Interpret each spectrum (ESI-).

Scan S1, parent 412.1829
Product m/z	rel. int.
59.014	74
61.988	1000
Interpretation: Tentative formulas, best first: C16H30NO11- (score 0.50, explains 100%). Fragments with one fitting formula: 59.014 C2H3O2-. CE 27.5.

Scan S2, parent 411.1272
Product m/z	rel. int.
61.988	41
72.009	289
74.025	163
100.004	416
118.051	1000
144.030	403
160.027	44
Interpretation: [M-H]- of C15H20N6O8, probably N6-Threonylcarbamoyladenosine, CC(O)C(NC(=O)Nc1ncnc2c1ncn2C1OC(CO)C(O)C1O)C(=O)O. Class: Purine nucleosides. CE 27.5.
Structure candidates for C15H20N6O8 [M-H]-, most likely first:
- N6-Threonylcarbamoyladenosine, CC(O)C(NC(=O)Nc1ncnc2c1ncn2C1OC(CO)C(O)C1O)C(=O)O 0.86
- something else 0.14
Assigned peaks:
- 72.009 = C2H2NO2-
- 74.025 = C2H4NO2- glycinate
- 100.004 = C3H2NO3-
- 118.051 = C4H8NO3-
- 144.030 = C5H6NO4-

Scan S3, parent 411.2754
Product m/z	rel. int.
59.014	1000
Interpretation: Ion formula probably C23H39O6-. CE 27.5.
Assigned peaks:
- 59.014 = C2H3O2-

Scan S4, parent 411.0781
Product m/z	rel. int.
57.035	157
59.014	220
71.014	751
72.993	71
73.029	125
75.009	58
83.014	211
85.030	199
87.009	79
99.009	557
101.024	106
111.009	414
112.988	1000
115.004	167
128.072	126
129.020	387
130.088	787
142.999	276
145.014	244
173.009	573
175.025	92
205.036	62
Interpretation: Ion formula probably C14H19O14-. CE 27.5.
Assigned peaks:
- 57.035 = C3H5O-
- 59.014 = C2H3O2-
- 71.014 = C3H3O2-
- 72.993 = C2HO3-
- 73.029 = C3H5O2-
- 75.009 = C2H3O3-
- 83.014 = C4H3O2-
- 85.030 = C4H5O2-
- 87.009 = C3H3O3-
- 99.009 = C4H3O3-
- 101.024 = C4H5O3-
- 111.009 = C5H3O3-
- 112.988 = C4HO4-
- 115.004 = C4H3O4-
- 129.020 = C5H5O4-
- 142.999 = C5H3O5-
- 145.014 = C5H5O5-
- 173.009 = C6H5O6-
- 175.025 = C6H7O6-
- 205.036 = C7H9O7-

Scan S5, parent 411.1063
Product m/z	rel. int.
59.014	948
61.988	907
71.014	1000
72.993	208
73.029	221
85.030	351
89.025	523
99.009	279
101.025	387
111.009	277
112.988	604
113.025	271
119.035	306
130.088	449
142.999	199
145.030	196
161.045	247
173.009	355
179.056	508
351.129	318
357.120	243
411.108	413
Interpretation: Ion formula probably C16H24ClO10-. CE 27.5.
Assigned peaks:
- 59.014 = C2H3O2-
- 71.014 = C3H3O2-
- 72.993 = C2HO3-
- 73.029 = C3H5O2-
- 85.030 = C4H5O2-
- 89.025 = C3H5O3-
- 99.009 = C4H3O3-
- 101.025 = C4H5O3-
- 111.009 = C5H3O3-
- 112.988 = C4HO4-
- 113.025 = C5H5O3-
- 119.035 = C4H7O4-
- 142.999 = C5H3O5-
- 145.030 = C9H5O2-
- 161.045 = C6H9O5-
- 173.009 = C6H5O6-
- 179.056 = C6H11O6-
- 357.120 = C16H21O9- loss of H3ClO
- 411.108 = C16H24ClO10- (precursor)

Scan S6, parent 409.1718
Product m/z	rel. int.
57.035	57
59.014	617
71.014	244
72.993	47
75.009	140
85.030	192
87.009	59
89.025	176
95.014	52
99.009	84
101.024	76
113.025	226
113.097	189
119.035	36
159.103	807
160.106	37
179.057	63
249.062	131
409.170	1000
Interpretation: Tentative formulas, best first: C17H29O11- (score 0.83, explains 97%); C18H25N4O7- (score 0.16, explains 90%). If C17H29O11-: fragments: 249.062 C9H13O8-, 179.057 C6H11O6-, 159.103 C8H15O3-, 119.035 C4H7O4-, 113.097 C7H13O-, 113.025 C5H5O3-, 101.024 C4H5O3-, 99.009 C4H3O3-, 95.014 C5H3O2-, 89.025 C3H5O3-, 87.009 C3H3O3-, 85.030 C4H5O2-, 75.009 C2H3O3-, 72.993 C2HO3-, 71.014 C3H3O2-, 59.014 C2H3O2-, 57.035 C3H5O-. CE 27.5.

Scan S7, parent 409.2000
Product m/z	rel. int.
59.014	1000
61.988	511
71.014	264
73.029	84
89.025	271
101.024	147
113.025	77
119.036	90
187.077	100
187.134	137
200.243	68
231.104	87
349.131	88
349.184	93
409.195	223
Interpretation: Fragments with one fitting formula: 119.036 C4H7O4-, 113.025 C5H5O3-, 101.024 C4H5O3-, 89.025 C3H5O3-, 73.029 C3H5O2-, 71.014 C3H3O2-, 59.014 C2H3O2-. Often a marker: 89.025 (lactate); isomers are possible. CE 27.5.

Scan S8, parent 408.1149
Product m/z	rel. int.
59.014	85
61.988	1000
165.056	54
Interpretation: Tentative formulas, best first: C15H22NO12- (score 0.75, explains 96%); C16H26NO7S2- (score 0.20, explains 96%). If C15H22NO12-: peaks explained: 165.056 C9H9O3-, 59.014 C2H3O2-. CE 27.5.

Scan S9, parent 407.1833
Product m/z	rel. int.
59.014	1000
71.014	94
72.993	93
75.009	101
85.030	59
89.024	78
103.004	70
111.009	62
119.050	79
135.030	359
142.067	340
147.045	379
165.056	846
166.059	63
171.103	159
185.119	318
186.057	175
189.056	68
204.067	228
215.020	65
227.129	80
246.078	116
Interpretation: Fragments with one fitting formula: 171.103 C9H15O3-, 142.067 C10H8N-, 111.009 C5H3O3-, 103.004 C3H3O4-, 89.024 C3H5O3-, 85.030 C4H5O2-, 75.009 C2H3O3-, 72.993 C2HO3-, 71.014 C3H3O2-, 59.014 C2H3O2-. CE 27.5.

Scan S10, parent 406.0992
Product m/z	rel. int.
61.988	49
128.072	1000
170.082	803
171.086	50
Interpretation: Tentative formulas, best first: C15H20NO12- (score 0.81, explains 86%). If C15H20NO12-: main product ions: 170.082 C8H12NO3-, 128.072 C6H10NO2-. CE 27.5.

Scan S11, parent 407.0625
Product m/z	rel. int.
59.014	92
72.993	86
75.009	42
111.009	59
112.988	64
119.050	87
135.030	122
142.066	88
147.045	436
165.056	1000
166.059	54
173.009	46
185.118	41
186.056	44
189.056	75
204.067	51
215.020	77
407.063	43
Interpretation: Tentative formulas, best first: C19H11N4O7- (score 0.60, explains 94%). Top candidate: [M-H]- of C19H12N4O7. If C19H11N4O7-: fragments: 112.988 C4HO4-, 111.009 C5H3O3-, 72.993 C2HO3-. CE 27.5.

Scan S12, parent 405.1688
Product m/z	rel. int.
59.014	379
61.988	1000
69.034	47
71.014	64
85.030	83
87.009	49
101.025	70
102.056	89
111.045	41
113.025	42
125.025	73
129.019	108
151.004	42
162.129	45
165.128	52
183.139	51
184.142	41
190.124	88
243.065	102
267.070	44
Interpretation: Fragments with one fitting formula: 165.128 C11H17O-, 129.019 C5H5O4-, 125.025 C6H5O3-, 102.056 C4H8NO2-, 101.025 C4H5O3-, 85.030 C4H5O2-, 71.014 C3H3O2-, 59.014 C2H3O2-. CE 27.5.

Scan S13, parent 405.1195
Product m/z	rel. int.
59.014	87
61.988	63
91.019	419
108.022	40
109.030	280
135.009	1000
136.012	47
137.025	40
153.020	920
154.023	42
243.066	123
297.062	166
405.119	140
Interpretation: Tentatively O=C(OCc1ccccc1)c1ccc(OC2OC(CO)C(O)C(O)C2O)cc1O or a related isomer (C20H22O9, [M-H]-). CE 27.5.
Structure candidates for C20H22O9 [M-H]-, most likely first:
- O=C(OCc1ccccc1)c1c(O)cccc1OC1OC(CO)C(O)C(O)C1O 0.30
- O=C(OCc1ccccc1)c1ccc(OC2OC(CO)C(O)C(O)C2O)cc1O 0.03
- trichocarpin, O=C(OCc1ccccc1)c1cc(O)ccc1OC1OC(CO)C(O)C(O)C1O 0.03
- something else 0.64
Assigned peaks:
- 59.014 = C2H3O2-
- 109.030 = C6H5O2-
- 137.025 = C7H5O3-
- 153.020 = C7H5O4-
- 243.066 = C14H11O4-
- 297.062 = C13H13O8-
- 405.119 = C20H21O9- (precursor)

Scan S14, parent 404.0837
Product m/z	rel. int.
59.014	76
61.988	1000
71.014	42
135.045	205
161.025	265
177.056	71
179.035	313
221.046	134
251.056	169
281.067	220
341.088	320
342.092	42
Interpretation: Tentative formulas, best first: C15H18NO12- (score 0.71, explains 93%). If C15H18NO12-: assigned ions: 281.067 C13H13O7-, 251.056 C12H11O6-, 221.046 C11H9O5-, 179.035 C9H7O4-, 177.056 C10H9O3-, 161.025 C9H5O3-, 135.045 C8H7O2-, 71.014 C3H3O2-, 59.014 C2H3O2-. CE 27.5.

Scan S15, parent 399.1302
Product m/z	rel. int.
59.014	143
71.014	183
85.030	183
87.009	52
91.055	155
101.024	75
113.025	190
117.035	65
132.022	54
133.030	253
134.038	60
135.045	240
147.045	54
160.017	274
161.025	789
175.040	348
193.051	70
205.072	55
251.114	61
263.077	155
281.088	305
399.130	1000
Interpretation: Tentative formulas, best first: C18H23O10- (score 0.39, explains 100%). Fragments with one fitting formula: 113.025 C5H5O3-, 101.024 C4H5O3-, 91.055 C7H7-, 87.009 C3H3O3-, 85.030 C4H5O2-, 71.014 C3H3O2-, 59.014 C2H3O2-. Often a marker: 113.025 (hexuronic acid or hexose fragment); isomers are possible. CE 27.5.

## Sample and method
Study organism: Ziziphus jujuba
MS platform: Q Exactive
Data set: Reference metabolome of Ziziphus jujuba, several tissues, redundant spectra removed
